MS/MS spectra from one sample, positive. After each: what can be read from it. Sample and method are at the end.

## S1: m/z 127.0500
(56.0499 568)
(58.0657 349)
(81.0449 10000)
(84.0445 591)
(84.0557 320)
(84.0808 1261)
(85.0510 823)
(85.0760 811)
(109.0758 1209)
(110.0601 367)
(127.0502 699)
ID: Tentative composition C5H7N2O2+. The call may need more than this one scan. Confidence 0.69. RT 10.8 min.
Assigned peaks: 56.0499 C3H6N+ (C2HNO2 lost) | 81.0449 C4H5N2+ (CH2O2 lost) | 84.0445 C4H6NO+ (HNCO lost) | 127.0502 precursor
Chance of each structure for C5H6N2O2 [M+H]+: 0.32 4-imidazoleacetic acid, O=C(O)Cc1cnc[nH]1 | 0.68 not listed

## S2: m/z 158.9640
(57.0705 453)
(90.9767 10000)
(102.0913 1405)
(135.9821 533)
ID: Reads as inorganic or metal-containing ion. Confidence 0.80. RT 11.1 min.

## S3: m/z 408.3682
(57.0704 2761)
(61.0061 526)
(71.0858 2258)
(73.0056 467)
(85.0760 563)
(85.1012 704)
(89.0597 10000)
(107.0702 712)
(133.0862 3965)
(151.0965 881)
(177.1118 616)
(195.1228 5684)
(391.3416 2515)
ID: [M+NH4]+ of C22H46O5; a weak lead is 2-[2-[2-(2-tetradecoxyethoxy)ethoxy]ethoxy]ethanol, CCCCCCCCCCCCCCOCCOCCOCCOCCO or something close to it. Confidence 0.52. RT 10.9 min.
Assigned peaks: 57.0704 C4H9+ | 71.0858 C5H11+ | 85.1012 C6H13+ | 107.0702 C4H11O3+ | 151.0965 C6H15O4+ | 195.1228 C8H19O5+ | 391.3416 C22H47O5+ (NH3 lost)
Chance of each structure for C22H46O5 [M+NH4]+: 0.40 2-[2-[2-(2-tetradecoxyethoxy)ethoxy]ethoxy]ethanol, CCCCCCCCCCCCCCOCCOCCOCCOCCO | 0.60 not listed

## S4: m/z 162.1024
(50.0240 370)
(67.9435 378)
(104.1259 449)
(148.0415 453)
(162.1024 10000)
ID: Tentative composition C9H12N3+. RT 11.7 min.

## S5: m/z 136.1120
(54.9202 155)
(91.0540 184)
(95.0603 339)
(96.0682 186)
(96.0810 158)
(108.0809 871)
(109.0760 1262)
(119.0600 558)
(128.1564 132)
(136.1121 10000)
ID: Composition C9H14N+; not identified further. RT 11.6 min.

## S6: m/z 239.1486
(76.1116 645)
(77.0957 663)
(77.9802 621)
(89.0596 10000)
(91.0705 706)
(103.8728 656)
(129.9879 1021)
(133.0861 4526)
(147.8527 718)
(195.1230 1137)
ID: [M+H]+ of C10H22O6; best candidate, uncertain: pentaethylene glycol, OCCOCCOCCOCCOCCO. Confidence 0.57. RT 11.6 min.
Assigned peaks: 89.0596 C4H9O2+ | 133.0861 C6H13O3+ | 195.1230 C8H19O5+ (C2H4O lost)
Chance of each structure for C10H22O6 [M+H]+: 0.57 pentaethylene glycol, OCCOCCOCCOCCOCCO | 0.43 not listed

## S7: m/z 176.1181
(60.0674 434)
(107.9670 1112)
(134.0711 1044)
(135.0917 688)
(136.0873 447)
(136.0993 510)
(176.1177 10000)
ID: Tentative composition C10H14N3+. Confidence 0.61. RT 11.0 min.
Assigned peaks: 134.0711 C7H8N3+ (C3H6 lost) | 135.0917 C8H11N2+ (C2H3N lost) | 136.0873 C7H10N3+ (C3H4 lost) | 136.0993 C8H12N2+• | 176.1177 precursor

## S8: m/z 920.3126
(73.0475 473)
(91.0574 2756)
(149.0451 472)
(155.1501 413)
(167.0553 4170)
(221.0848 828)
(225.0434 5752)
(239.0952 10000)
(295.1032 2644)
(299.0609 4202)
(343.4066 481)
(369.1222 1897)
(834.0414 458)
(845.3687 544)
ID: Reads as siloxane background ion. Confidence 0.95. RT 11.3 min.

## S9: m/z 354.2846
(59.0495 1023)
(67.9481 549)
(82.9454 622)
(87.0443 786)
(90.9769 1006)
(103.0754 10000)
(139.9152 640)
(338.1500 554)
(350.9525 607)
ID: Likely formula C17H36O6 ([M+NH4]+, ion C17H40NO6+). Confidence 0.83. RT 11.2 min.
Assigned peaks: 59.0495 C3H7O+ | 87.0443 C4H7O2+ | 103.0754 C5H11O2+
Chance of each structure for C17H36O6 [M+NH4]+: 0.15 CCCCCCOCCOCCOCCOCCOCCOC | 0.85 not listed

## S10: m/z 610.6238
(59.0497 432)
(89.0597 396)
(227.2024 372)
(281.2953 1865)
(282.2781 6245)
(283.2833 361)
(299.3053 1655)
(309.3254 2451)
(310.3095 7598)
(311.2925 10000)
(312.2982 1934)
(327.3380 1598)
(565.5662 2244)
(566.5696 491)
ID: Neutral losses: C2H7N to 565.5662. Ranked ion formulas (unconfirmed): C38H80N3O2+, score 0.39. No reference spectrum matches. RT 11.1 min.

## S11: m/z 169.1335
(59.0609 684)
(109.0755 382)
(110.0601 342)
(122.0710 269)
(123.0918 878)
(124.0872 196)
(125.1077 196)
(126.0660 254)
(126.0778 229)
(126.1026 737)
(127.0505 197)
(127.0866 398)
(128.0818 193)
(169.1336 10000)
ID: Likely formula C9H16N2O ([M+H]+, ion C9H17N2O+). Confidence 0.72. RT 11.0 min.
Assigned peaks: 59.0609 C2H7N2+ | 109.0755 C6H9N2+ (C3H8O lost) | 110.0601 C6H8NO+ (C3H9N lost) | 123.0918 C7H11N2+ (C2H6O lost) | 125.1077 C7H13N2+ (C2H4O lost) | 127.0866 C6H11N2O+ (C3H6 lost) | 169.1336 precursor

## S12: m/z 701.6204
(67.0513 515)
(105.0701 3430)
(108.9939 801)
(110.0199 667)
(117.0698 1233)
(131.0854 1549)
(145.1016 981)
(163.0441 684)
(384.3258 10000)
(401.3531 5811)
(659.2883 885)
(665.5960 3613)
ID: [M+H]+ of C44H80N2O4; a weak lead is CCCCCCC(O)CCCCCCCCCCC(=O)NCc1cccc(CNC(=O)CCCCCCCCCCC(O)CCCCCC)c1 or something close to it. Confidence 0.51. RT 11.1 min.
Assigned peaks: 105.0701 C8H9+ | 117.0698 C9H9+ | 131.0854 C10H11+ | 145.1016 C11H13+ | 384.3258 C26H42NO+ | 401.3531 C26H45N2O+ | 665.5960 C44H77N2O2+ (2 H2O lost)
Chance of each structure for C44H80N2O4 [M+H]+: 0.51 CCCCCCC(O)CCCCCCCCCCC(=O)NCc1cccc(CNC(=O)CCCCCCCCCCC(O)CCCCCC)c1 | 0.49 not listed

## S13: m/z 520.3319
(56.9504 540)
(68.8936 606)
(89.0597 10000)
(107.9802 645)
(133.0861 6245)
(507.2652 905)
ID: [M+NH4]+ of C22H46O12, probably undecaethylene glycol, OCCOCCOCCOCCOCCOCCOCCOCCOCCOCCOCCO. Confidence 0.85. RT 11.2 min.
Assigned peaks: 89.0597 C4H9O2+ (*CCOCCO) | 133.0861 C6H13O3+ (*CCOCCOCCO)
Chance of each structure for C22H46O12 [M+NH4]+: 0.85 undecaethylene glycol, OCCOCCOCCOCCOCCOCCOCCOCCOCCOCCOCCO | 0.15 not listed

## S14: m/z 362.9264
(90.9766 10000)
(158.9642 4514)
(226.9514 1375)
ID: Probably not a sample metabolite as such: salt cluster ion, C5H5O10Na6+. Confidence 0.94. RT 11.3 min.

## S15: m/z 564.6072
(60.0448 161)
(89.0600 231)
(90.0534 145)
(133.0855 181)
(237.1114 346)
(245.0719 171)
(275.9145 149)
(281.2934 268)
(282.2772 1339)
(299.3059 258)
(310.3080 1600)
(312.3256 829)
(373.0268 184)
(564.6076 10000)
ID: No formula scored well. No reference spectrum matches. RT 11.7 min.

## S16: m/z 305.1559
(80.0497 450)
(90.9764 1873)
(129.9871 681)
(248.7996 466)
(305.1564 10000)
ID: Composition C12H26NaO7+; not identified further. This ion alone may not settle the call. RT 11.6 min.

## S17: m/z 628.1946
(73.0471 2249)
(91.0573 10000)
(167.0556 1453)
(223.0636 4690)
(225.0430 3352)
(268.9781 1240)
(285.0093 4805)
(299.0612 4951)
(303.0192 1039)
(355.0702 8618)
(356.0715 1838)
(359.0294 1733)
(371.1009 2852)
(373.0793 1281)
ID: Reads as siloxane background ion. Confidence 0.95. RT 11.0 min.

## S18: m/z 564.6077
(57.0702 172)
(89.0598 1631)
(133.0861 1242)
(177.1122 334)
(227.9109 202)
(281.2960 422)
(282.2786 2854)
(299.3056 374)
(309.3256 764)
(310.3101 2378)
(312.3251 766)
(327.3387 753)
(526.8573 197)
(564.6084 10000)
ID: Tentative composition C38H78NO+. Confidence 0.61. RT 11.1 min.
Assigned peaks: 57.0702 C4H9+ | 282.2786 C18H36NO+ | 310.3101 C20H40NO+ | 312.3251 C20H42NO+ | 564.6084 precursor

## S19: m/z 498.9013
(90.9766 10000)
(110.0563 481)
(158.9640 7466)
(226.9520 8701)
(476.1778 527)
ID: Probably not a sample metabolite as such: salt cluster ion, C7H3O10F6Na6+. Confidence 0.96. RT 11.1 min.

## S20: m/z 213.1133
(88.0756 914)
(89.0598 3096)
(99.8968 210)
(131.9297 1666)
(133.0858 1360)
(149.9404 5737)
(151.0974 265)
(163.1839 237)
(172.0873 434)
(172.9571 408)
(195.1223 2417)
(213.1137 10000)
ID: No formula scored well. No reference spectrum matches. RT 10.7 min.

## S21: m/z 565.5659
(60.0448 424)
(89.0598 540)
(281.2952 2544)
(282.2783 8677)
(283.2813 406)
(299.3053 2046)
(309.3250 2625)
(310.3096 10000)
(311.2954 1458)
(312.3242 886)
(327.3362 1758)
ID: [M+H]+ of C36H72N2O2; probably N-[2-(hexadecanoylamino)ethyl]octadecanamide, CCCCCCCCCCCCCCCCCC(=O)NCCNC(=O)CCCCCCCCCCCCCCC or a near isomer. Confidence 0.73. RT 11.1 min.
Assigned peaks: 60.0448 C2H6NO+ | 281.2952 C18H37N2+ | 282.2783 C18H36NO+ | 299.3053 C18H39N2O+ | 309.3250 C20H41N2+ | 310.3096 C20H40NO+ | 311.2954 C20H39O2+ | 312.3242 C20H42NO+ | 327.3362 C20H43N2O+
Chance of each structure for C36H72N2O2 [M+H]+: 0.73 N-[2-(hexadecanoylamino)ethyl]octadecanamide, CCCCCCCCCCCCCCCCCC(=O)NCCNC(=O)CCCCCCCCCCCCCCC | 0.27 not listed

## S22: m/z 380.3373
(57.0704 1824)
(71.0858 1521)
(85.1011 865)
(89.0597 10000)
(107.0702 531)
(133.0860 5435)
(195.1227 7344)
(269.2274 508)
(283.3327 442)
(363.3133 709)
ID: [M+NH4]+ of C20H42O5; probably 3,6,9,12-Tetraoxatetracosan-1-ol, CCCCCCCCCCCCOCCOCCOCCOCCO or a near isomer. Class: Organooxygen compounds. Confidence 0.75. RT 10.8 min.
Assigned peaks: 57.0704 C4H9+ | 71.0858 C5H11+ | 85.1011 C6H13+ | 107.0702 C4H11O3+ | 195.1227 C8H19O5+
Chance of each structure for C20H42O5 [M+NH4]+: 0.75 3,6,9,12-Tetraoxatetracosan-1-ol, CCCCCCCCCCCCOCCOCCOCCOCCO | 0.03 2-[2-[2-[2-(9-methylundecoxy)ethoxy]ethoxy]ethoxy]ethanol, CCC(C)CCCCCCCCOCCOCCOCCOCCO | 0.03 2-[2-[2-[2-(10-methylundecoxy)ethoxy]ethoxy]ethoxy]ethanol, CC(C)CCCCCCCCCOCCOCCOCCOCCO | 0.19 not listed

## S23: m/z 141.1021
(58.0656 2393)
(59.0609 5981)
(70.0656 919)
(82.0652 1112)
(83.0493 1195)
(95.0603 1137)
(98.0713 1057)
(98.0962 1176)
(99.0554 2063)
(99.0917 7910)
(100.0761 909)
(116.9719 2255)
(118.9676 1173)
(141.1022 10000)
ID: Likely formula C7H12N2O ([M+H]+, ion C7H13N2O+). Confidence 0.80. RT 11.1 min.
Assigned peaks: 58.0656 C3H8N+ (C4H5NO lost) | 59.0609 C2H7N2+ (C5H6O lost) | 70.0656 C4H8N+ (C3H5NO lost) | 82.0652 C5H8N+ (C2H5NO lost) | 83.0493 C5H7O+ (C2H6N2 lost) | 95.0603 C5H7N2+ (C2H6O lost) | 98.0962 C6H12N+ (HNCO lost) | 99.0554 C4H7N2O+ (C3H6 lost) | 99.0917 C5H11N2+ (C2H2O lost) | 100.0761 C5H10NO+ (C2H3N lost) | 141.1022 precursor

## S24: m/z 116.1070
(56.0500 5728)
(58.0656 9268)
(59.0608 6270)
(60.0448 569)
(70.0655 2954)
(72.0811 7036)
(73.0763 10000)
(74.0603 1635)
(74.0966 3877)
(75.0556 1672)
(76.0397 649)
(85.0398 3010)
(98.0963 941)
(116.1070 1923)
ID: Composition C6H14NO+; not identified further. Confidence 1.00. RT 11.2 min.
Assigned peaks: 56.0500 C3H6N+ (C3H8O lost) | 58.0656 C3H8N+ (C3H6O lost) | 60.0448 C2H6NO+ (C4H8 lost) | 70.0655 C4H8N+ (C2H6O lost) | 72.0811 C4H10N+ (C2H4O lost) | 74.0603 C3H8NO+ (C3H6 lost) | 74.0966 C4H12N+ (C2H2O lost) | 98.0963 C6H12N+ (H2O lost) | 116.1070 precursor

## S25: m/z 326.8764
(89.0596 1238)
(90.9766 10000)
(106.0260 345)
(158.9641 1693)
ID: Reads as inorganic or metal-containing ion. Confidence 0.80. RT 11.2 min.

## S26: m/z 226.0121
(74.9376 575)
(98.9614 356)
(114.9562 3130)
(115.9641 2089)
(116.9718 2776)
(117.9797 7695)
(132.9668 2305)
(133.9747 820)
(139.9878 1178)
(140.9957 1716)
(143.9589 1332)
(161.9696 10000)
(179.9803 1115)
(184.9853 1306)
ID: Reads as inorganic or metal-containing ion. Confidence 0.80. RT 10.8 min.

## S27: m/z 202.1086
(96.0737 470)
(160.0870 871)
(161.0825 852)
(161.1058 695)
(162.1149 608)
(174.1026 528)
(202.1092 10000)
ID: Tentative composition C10H12N5+. RT 10.8 min.

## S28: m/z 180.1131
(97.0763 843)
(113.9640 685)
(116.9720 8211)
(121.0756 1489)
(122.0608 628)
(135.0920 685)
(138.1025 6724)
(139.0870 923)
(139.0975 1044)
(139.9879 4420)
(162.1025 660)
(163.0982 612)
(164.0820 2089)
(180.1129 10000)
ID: Likely formula C9H13N3O ([M+H]+, ion C9H14N3O+). RT 11.0 min.

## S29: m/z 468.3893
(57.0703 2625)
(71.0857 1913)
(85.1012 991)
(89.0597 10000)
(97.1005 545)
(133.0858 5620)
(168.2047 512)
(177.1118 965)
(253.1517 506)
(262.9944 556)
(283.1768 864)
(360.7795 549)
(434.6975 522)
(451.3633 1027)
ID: [M+NH4]+ of C24H50O7; a weak lead is Hexaethylene glycol monododecyl ether, CCCCCCCCCCCCOCCOCCOCCOCCOCCOCCO or something close to it. Confidence 0.52. RT 10.8 min.
Assigned peaks: 57.0703 C4H9+ | 71.0857 C5H11+ | 85.1012 C6H13+ | 97.1005 C7H13+ | 283.1768 C12H27O7+ | 451.3633 C24H51O7+ (NH3 lost)
Chance of each structure for C24H50O7 [M+NH4]+: 0.34 Hexaethylene glycol monododecyl ether, CCCCCCCCCCCCOCCOCCOCCOCCOCCOCCO | 0.66 not listed

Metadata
MS platform: Q Exactive
Run type: blank
Method: C18 Polar column, Q Exactive, LC-MS/MS
Project: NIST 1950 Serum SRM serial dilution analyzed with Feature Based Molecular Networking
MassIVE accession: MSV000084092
